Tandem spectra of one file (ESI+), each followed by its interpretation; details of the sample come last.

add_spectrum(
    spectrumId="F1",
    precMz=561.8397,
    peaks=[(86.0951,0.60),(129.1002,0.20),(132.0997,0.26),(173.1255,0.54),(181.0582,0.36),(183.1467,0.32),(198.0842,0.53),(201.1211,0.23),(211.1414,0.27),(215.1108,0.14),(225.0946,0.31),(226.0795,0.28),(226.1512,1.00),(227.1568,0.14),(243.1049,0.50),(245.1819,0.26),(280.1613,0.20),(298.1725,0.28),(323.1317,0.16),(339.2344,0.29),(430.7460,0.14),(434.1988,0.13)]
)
Low-mass fragments fit 86.0951 C5H12N+. Often a marker: 86.0951 (leucine or isoleucine immonium); isomers are possible. RT 267 s.

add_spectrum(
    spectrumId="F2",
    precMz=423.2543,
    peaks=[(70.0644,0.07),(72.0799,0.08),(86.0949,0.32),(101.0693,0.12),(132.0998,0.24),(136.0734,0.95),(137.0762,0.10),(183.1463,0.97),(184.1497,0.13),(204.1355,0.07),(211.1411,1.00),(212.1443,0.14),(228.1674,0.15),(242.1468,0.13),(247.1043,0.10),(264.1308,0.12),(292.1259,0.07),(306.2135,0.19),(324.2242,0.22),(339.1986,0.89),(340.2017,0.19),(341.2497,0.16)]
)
Low-mass fragments fit 101.0693 C4H9N2O+, 86.0949 C5H12N+, 72.0799 C4H10N+, 70.0644 C4H8N+. Often a marker: 86.0949 (leucine or isoleucine immonium); isomers are possible. RT 270 s.

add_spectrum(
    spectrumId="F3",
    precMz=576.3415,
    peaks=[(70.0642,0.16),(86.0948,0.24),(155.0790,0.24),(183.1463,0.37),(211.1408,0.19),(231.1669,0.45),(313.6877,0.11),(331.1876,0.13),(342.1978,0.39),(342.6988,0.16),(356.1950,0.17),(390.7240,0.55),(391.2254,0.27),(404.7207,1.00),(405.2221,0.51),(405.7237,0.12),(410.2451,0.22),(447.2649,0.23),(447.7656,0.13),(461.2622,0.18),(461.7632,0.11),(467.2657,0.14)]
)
Low-mass fragments fit 86.0948 C5H12N+, 70.0642 C4H8N+. Often a marker: 86.0948 (leucine or isoleucine immonium), 70.0642 (proline immonium); isomers are possible. RT 275 s.

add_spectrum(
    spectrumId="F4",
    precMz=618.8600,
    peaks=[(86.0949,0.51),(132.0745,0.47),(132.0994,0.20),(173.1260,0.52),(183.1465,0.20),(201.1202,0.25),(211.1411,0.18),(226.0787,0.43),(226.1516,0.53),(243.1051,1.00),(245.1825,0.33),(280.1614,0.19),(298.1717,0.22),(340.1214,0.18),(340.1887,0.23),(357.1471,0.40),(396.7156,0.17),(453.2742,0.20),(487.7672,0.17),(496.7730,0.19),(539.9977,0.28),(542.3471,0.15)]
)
Low-mass fragments fit 86.0949 C5H12N+. Often a marker: 86.0949 (leucine or isoleucine immonium); isomers are possible. RT 265 s.

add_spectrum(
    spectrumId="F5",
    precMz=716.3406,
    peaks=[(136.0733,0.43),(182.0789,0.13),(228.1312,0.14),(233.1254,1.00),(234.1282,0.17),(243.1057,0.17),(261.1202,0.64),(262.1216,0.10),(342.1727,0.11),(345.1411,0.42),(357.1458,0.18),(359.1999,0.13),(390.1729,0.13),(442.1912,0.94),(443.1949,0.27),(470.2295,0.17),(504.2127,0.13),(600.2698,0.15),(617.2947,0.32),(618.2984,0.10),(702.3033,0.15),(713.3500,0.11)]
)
Unassigned. RT 269 s.

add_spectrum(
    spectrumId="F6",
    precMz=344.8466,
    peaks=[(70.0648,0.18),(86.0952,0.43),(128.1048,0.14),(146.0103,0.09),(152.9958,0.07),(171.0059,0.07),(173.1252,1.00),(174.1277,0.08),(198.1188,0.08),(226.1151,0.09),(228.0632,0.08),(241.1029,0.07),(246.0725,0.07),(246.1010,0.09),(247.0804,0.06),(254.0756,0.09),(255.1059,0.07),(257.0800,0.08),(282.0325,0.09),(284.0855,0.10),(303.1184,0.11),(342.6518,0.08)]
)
Low-mass fragments fit 86.0952 C5H12N+, 70.0648 C4H8N+. Often a marker: 86.0952 (leucine or isoleucine immonium), 70.0648 (proline immonium); isomers are possible. RT 278 s.

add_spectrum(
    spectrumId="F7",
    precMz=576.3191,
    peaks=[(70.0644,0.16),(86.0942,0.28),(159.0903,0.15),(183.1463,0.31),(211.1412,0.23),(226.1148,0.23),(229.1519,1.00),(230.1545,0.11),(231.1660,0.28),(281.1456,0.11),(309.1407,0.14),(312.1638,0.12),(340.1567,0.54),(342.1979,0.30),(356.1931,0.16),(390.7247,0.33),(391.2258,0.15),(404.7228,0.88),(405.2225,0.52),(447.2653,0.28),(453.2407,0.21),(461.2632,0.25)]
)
Low-mass fragments fit 86.0942 C5H12N+, 70.0644 C4H8N+. Often a marker: 86.0942 (leucine or isoleucine immonium), 70.0644 (proline immonium); isomers are possible. RT 273 s.

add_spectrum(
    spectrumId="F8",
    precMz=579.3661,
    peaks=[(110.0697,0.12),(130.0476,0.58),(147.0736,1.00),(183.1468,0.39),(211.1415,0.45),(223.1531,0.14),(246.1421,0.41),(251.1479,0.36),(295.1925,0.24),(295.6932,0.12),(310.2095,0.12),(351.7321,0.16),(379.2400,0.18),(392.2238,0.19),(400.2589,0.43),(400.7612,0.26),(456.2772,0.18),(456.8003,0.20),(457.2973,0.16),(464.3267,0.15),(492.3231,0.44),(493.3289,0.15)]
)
Unassigned. RT 262 s.

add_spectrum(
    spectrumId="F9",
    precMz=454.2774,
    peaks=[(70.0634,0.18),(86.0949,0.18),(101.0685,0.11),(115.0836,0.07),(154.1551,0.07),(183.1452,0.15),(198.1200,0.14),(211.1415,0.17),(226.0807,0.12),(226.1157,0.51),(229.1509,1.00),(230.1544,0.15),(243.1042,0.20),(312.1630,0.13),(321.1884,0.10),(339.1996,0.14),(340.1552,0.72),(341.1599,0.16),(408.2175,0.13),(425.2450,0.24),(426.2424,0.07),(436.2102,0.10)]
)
Low-mass fragments fit 86.0949 C5H12N+, 70.0634 C4H8N+. Often a marker: 86.0949 (leucine or isoleucine immonium), 70.0634 (proline immonium); isomers are possible. RT 276 s.

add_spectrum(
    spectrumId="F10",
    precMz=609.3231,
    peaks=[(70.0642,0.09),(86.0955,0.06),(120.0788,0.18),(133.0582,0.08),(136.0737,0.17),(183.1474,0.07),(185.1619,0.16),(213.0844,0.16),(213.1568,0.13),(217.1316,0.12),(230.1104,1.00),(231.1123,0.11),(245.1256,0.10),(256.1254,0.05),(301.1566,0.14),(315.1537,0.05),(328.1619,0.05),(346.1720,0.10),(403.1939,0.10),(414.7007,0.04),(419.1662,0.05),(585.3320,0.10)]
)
Low-mass fragments fit 86.0955 C5H12N+, 70.0642 C4H8N+. RT 269 s.

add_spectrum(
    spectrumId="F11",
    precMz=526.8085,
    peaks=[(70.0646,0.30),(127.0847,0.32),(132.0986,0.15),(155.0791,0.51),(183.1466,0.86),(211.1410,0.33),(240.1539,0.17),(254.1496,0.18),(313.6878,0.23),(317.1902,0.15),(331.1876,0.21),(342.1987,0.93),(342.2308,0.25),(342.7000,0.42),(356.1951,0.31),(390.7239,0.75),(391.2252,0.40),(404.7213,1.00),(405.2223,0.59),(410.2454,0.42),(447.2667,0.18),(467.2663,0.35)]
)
Low-mass fragments fit 70.0646 C4H8N+. Often a marker: 70.0646 (proline immonium); isomers are possible. RT 266 s.

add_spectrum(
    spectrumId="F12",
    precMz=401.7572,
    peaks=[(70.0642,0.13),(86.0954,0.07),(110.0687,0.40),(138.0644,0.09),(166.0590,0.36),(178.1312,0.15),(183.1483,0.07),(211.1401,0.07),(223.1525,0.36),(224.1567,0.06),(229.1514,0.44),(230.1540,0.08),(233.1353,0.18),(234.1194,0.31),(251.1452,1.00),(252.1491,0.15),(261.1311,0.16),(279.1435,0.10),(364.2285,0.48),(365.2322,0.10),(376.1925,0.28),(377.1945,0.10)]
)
Low-mass fragments fit 86.0954 C5H12N+, 70.0642 C4H8N+. RT 276 s.

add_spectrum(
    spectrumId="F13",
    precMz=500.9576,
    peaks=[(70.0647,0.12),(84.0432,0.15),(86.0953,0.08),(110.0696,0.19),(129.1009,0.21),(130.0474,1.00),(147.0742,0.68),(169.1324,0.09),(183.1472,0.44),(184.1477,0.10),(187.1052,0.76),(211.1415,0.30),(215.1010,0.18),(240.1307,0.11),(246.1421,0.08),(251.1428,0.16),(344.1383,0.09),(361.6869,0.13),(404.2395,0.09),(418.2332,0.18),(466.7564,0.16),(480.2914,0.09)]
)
Low-mass fragments fit 147.0742 C5H11N2O3+, 86.0953 C5H12N+, 70.0647 C4H8N+. RT 272 s.

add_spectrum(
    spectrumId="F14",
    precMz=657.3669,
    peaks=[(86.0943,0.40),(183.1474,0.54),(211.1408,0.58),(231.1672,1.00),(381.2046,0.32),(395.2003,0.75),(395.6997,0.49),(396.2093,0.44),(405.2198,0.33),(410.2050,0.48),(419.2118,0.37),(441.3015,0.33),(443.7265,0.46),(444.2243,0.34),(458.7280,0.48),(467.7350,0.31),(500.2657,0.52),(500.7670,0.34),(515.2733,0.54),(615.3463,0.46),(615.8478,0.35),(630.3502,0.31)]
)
Neutral losses: HCN to 630.3502. Low-mass fragments fit 86.0943 C5H12N+. Often a marker: 86.0943 (leucine or isoleucine immonium); isomers are possible. RT 275 s.

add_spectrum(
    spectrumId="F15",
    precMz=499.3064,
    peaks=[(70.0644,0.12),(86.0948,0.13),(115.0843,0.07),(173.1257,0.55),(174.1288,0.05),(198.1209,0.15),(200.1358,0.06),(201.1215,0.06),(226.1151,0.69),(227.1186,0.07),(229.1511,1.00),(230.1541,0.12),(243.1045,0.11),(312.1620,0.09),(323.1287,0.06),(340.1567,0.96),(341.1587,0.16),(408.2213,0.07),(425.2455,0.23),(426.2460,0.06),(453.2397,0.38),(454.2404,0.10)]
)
Low-mass fragments fit 115.0843 C5H11N2O+, 86.0948 C5H12N+, 70.0644 C4H8N+. RT 275 s.

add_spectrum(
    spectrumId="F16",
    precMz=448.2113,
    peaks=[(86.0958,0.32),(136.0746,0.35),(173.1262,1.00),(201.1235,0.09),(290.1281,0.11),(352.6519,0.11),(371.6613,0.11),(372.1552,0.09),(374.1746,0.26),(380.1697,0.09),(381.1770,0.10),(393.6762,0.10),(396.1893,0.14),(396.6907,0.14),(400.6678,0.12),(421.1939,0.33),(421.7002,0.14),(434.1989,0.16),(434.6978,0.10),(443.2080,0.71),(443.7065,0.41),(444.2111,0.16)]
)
Low-mass fragments fit 86.0958 C5H12N+. Often a marker: 86.0958 (leucine or isoleucine immonium); isomers are possible. RT 273 s.

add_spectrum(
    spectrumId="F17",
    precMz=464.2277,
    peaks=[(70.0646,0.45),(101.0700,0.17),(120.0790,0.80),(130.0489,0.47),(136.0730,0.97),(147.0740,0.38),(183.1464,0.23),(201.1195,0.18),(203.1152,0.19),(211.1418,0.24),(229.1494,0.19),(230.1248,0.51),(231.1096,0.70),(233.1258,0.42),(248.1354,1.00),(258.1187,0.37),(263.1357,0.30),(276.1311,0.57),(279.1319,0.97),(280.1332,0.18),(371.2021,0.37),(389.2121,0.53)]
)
Low-mass fragments fit 147.0740 C5H11N2O3+, 101.0700 C4H9N2O+, 70.0646 C4H8N+. Often a marker: 70.0646 (proline immonium); isomers are possible. RT 263 s.

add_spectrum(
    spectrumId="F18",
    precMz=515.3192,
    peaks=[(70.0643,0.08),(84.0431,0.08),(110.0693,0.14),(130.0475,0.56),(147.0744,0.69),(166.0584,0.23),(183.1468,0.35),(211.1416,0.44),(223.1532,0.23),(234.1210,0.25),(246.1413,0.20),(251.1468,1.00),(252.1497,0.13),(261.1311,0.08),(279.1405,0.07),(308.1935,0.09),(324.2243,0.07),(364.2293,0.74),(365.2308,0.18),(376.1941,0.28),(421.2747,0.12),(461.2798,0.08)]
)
Low-mass fragments fit 147.0744 C5H11N2O3+, 70.0643 C4H8N+. RT 274 s.

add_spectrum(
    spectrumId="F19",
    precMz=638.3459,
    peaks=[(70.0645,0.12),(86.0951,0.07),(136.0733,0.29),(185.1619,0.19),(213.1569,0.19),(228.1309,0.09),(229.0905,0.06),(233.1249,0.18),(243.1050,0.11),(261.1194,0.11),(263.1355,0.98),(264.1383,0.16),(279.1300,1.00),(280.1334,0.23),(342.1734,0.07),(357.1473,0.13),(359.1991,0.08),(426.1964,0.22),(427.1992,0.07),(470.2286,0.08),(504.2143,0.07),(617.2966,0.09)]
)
Low-mass fragments fit 86.0951 C5H12N+, 70.0645 C4H8N+. RT 265 s.

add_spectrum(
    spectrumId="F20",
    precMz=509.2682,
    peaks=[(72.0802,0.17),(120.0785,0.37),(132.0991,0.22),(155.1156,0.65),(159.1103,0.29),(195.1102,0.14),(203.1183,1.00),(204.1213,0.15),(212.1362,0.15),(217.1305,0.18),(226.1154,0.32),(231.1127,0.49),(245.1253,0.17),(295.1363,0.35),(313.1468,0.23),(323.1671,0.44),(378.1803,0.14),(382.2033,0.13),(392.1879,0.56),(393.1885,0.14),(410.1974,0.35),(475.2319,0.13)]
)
Low-mass fragments fit 72.0802 C4H10N+. RT 266 s.

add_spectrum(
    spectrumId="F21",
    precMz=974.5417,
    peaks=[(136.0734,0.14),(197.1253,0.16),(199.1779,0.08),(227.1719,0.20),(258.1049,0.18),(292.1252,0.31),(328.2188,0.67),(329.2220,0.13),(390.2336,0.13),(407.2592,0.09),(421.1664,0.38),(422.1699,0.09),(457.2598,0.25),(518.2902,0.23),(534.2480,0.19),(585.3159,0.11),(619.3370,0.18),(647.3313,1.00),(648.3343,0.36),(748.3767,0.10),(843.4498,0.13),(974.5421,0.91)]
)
Likely formula C47H75N9O13 ([M+H]+, ion C47H76N9O13+). RT 260 s.

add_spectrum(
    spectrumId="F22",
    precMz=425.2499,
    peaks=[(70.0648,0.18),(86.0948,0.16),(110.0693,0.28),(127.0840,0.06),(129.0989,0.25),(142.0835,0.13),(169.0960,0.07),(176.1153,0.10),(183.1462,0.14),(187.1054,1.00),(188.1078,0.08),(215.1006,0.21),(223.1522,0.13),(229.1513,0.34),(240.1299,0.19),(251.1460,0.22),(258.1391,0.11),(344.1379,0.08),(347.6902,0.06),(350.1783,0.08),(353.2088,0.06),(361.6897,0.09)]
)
Low-mass fragments fit 86.0948 C5H12N+, 70.0648 C4H8N+. Often a marker: 86.0948 (leucine or isoleucine immonium), 70.0648 (proline immonium); isomers are possible. RT 274 s.

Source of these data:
Source given for the study: food metagenome
Instrument: maXis
Study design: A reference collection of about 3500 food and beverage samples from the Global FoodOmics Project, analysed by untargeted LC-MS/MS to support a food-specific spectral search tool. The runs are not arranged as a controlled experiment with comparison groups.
Material: food and beverage
Extract: ethanol
Method: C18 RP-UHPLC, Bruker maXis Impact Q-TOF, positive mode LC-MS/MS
Dataset: Global Foodomics dataset 3500
Accession: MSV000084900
